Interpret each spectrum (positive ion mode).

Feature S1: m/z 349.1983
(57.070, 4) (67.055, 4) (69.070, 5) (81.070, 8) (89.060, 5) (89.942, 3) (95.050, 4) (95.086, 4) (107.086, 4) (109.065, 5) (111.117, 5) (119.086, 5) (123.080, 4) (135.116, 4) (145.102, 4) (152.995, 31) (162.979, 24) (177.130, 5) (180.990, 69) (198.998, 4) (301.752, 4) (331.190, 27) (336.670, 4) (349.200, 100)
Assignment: Likely formula C18H30O5 ([M+Na]+, ion C18H30NaO5+). RT 280 s.

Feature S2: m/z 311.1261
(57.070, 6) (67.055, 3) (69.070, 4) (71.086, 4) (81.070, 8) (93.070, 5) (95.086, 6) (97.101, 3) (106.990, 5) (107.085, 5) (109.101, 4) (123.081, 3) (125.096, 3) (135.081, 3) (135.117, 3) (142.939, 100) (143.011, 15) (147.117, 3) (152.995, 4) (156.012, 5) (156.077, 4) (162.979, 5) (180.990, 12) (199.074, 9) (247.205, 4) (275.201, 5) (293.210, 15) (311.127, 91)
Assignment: Fragments with one fitting formula: 95.086 C7H11+, 93.070 C7H9+, 81.070 C6H9+. No formula scored well. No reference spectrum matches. RT 281 s.

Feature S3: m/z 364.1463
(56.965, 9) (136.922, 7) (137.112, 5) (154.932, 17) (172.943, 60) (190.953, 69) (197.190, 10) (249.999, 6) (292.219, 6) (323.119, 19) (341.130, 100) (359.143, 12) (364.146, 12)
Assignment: Likely metal adduct ion. RT 282 s.

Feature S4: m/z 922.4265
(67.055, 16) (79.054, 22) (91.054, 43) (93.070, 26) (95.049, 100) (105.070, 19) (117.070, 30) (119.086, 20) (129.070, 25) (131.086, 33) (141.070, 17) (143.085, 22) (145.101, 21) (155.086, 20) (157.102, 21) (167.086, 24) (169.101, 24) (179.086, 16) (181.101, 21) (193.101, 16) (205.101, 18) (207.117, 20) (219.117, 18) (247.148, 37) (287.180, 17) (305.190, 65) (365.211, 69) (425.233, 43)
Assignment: Fragments with one fitting formula: 169.101 C13H13+, 143.085 C11H11+, 131.086 C10H11+, 129.070 C10H9+, 117.070 C9H9+, 95.049 C6H7O+, 93.070 C7H9+, 91.054 C7H7+. Often a marker: 91.054 (benzyl or tropylium); isomers are possible. No formula scored well. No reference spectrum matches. RT 283 s.

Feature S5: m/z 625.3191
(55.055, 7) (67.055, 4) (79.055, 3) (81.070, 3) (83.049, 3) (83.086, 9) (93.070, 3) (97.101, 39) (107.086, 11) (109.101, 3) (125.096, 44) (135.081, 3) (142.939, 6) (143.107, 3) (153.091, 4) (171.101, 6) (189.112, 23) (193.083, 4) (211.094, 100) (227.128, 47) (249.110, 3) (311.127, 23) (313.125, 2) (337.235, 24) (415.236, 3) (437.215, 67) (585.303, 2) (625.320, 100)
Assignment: Assigned ions: 437.215 C21H34NaO8+, 337.235 C18H34NaO4+, 227.128 C12H19O4+, 211.094 C9H16NaO4+, 125.096 C8H13O+, 97.101 C7H13+. Tentative composition C30H50NaO12+. RT 283 s.

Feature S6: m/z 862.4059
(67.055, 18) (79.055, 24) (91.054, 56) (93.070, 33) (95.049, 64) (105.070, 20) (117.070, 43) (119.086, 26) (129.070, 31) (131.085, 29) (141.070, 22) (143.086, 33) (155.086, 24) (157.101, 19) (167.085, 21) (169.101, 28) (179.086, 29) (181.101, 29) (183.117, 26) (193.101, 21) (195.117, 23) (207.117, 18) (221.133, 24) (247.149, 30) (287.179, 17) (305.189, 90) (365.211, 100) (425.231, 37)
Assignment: Fragments with one fitting formula: 169.101 C13H13+, 143.086 C11H11+, 131.085 C10H11+, 129.070 C10H9+, 117.070 C9H9+, 95.049 C6H7O+, 93.070 C7H9+, 91.054 C7H7+. Often a marker: 91.054 (benzyl or tropylium); isomers are possible. No formula scored well. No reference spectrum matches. RT 284 s.

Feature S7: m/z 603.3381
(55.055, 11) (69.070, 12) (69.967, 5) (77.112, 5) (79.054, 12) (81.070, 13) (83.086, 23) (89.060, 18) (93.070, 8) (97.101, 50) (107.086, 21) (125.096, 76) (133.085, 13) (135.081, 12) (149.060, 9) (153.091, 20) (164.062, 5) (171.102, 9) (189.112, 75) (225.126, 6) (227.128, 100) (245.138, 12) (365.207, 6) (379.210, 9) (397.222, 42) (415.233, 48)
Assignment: Fragments: 227.128 C12H19O4+, 189.112 C9H17O4+, 125.096 C8H13O+. Tentative composition C30H51O12+. RT 284 s.

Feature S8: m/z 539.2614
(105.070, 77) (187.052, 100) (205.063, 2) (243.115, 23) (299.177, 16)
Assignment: Fragments with one fitting formula: 105.070 C8H9+. Formula candidates: C29H40NaO8+ (score 0.50, explains 94%); C24H44O11P+ (score 0.44, explains 97%). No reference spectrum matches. RT 286 s.

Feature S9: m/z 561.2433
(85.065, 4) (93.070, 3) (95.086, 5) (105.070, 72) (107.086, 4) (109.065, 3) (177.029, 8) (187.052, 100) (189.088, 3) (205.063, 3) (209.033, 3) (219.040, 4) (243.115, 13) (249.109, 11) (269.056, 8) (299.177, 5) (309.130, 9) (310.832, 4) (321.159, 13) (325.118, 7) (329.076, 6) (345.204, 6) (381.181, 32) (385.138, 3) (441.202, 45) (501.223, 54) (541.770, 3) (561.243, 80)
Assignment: Mass differences fit C2H4O2 to 501.223, C6H12O6 to 381.181. Fragments with one fitting formula: 105.070 C8H9+. No formula scored well. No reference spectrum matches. RT 286 s.

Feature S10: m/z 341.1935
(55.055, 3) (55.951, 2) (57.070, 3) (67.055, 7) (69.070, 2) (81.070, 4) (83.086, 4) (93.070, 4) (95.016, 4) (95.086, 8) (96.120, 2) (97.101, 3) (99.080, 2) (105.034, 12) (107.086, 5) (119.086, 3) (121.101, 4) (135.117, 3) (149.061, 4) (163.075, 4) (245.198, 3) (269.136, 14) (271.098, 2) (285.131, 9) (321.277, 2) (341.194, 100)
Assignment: Mass differences fit C4H8 to 285.131. Likely formula C16H30O6 ([M+Na]+, ion C16H30NaO6+). This scan alone may not settle the call. RT 287 s.

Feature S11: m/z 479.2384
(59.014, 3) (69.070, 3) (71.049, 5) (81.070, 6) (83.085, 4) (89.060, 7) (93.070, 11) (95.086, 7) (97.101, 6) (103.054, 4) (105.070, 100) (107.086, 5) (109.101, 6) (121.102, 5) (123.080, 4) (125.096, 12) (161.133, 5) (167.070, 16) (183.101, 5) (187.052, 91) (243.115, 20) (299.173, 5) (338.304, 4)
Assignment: Fragments with one fitting formula: 167.070 C9H11O3+, 125.096 C8H13O+, 109.101 C8H13+, 105.070 C8H9+, 95.086 C7H11+, 93.070 C7H9+, 89.060 C4H9O2+, 81.070 C6H9+. No formula scored well. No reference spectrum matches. RT 288 s.

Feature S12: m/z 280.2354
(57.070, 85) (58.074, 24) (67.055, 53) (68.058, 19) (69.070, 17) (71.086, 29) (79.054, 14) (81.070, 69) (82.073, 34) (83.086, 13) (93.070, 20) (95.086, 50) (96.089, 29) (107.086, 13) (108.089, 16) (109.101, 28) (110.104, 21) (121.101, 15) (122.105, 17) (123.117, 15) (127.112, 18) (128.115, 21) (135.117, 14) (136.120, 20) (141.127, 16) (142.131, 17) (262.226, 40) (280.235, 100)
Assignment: Mass differences fit H2O to 262.226. The ion is C18H31O2+. Likely class: Fatty Acyls. What was isolated is the M+1 isotope of that ion. RT 288 s.

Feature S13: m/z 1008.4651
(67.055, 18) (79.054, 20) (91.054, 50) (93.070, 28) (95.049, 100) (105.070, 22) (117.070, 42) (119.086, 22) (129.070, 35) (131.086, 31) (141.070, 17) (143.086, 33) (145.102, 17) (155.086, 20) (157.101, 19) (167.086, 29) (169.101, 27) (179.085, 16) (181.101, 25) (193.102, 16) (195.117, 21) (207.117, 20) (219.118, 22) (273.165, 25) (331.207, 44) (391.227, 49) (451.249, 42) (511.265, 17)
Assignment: Fragments with one fitting formula: 169.101 C13H13+, 143.086 C11H11+, 131.086 C10H11+, 129.070 C10H9+, 117.070 C9H9+, 95.049 C6H7O+, 93.070 C7H9+, 91.054 C7H7+. Often a marker: 91.054 (benzyl or tropylium); isomers are possible. No formula scored well. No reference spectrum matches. RT 289 s.

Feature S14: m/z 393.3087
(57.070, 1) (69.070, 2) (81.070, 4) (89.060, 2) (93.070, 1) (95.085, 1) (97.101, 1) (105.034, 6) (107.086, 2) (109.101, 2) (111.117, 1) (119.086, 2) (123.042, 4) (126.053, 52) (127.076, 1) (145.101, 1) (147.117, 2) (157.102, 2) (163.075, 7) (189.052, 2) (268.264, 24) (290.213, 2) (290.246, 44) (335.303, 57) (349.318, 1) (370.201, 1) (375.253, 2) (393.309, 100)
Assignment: Likely Myristamidopropyl betaine, CCCCCCCCCCCCCC(=O)NCCC[N+](C)(C)CC(=O)[O-] or a close isomer (C21H42N2O3, [M+Na]+). Likely class: Carboxylic acids and derivatives. RT 290 s.
Candidates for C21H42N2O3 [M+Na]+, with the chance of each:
- Myristamidopropyl betaine, CCCCCCCCCCCCCC(=O)NCCC[N+](C)(C)CC(=O)[O-] 0.72
- not listed 0.28

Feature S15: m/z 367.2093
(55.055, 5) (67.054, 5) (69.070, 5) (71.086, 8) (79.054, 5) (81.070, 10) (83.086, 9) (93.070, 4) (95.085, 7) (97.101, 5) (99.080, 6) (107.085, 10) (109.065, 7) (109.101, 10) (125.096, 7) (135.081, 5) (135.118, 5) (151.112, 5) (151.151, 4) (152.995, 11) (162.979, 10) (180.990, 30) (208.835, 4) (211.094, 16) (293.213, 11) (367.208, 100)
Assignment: Likely formula C18H32O6 ([M+Na]+, ion C18H32NaO6+). RT 290 s.

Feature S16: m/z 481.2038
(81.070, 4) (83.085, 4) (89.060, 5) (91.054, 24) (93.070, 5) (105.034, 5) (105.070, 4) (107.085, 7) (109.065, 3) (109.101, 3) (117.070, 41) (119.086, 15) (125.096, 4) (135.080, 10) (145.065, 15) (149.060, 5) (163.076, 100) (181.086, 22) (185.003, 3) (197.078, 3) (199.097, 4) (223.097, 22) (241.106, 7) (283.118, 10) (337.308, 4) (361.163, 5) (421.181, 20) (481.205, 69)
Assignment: Fragments with one fitting formula: 135.080 C9H11O+, 119.086 C9H11+, 117.070 C9H9+, 107.085 C8H11+, 91.054 C7H7+. Often a marker: 91.054 (benzyl or tropylium); isomers are possible. Formula candidates: C19H33N2O12+ (score 0.28, explains 93%). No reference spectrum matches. RT 290 s.

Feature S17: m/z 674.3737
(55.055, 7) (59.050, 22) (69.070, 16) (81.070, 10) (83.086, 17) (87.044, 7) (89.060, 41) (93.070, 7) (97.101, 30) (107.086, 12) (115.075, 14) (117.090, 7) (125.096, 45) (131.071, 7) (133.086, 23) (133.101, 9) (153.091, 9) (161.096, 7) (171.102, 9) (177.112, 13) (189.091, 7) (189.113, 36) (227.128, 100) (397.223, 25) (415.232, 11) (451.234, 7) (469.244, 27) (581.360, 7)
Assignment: Tentative composition C33H56NO13+. This spectrum alone may not be enough to confirm it. RT 291 s.

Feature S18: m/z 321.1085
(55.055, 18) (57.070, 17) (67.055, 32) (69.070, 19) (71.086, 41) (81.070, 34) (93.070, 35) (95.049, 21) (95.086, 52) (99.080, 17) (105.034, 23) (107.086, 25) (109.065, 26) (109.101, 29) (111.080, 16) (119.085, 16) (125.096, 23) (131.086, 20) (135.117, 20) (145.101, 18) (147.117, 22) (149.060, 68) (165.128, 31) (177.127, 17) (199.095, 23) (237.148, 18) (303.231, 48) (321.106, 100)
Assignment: Fragments with one fitting formula: 165.128 C11H17O+, 109.101 C8H13+, 109.065 C7H9O+, 95.086 C7H11+, 93.070 C7H9+, 81.070 C6H9+, 71.086 C5H11+, 67.055 C5H7+. No formula scored well. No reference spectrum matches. RT 292 s.

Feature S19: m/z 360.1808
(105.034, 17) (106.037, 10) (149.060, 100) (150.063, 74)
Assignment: Tentative composition C20H26NO5+. Another ion of the same compound would help confirm this. RT 293 s.

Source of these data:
Species: Homo sapiens
MS platform: Q Exactive
Method: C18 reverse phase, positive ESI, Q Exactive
Material: skin swab
Time: day 5
Treatment: bacteriophage therapy with antibiotics
Clinical group: Staphylococcus aureus device infection
Extract: ethanol-water (1:1)
Project: Bacteriophage
MassIVE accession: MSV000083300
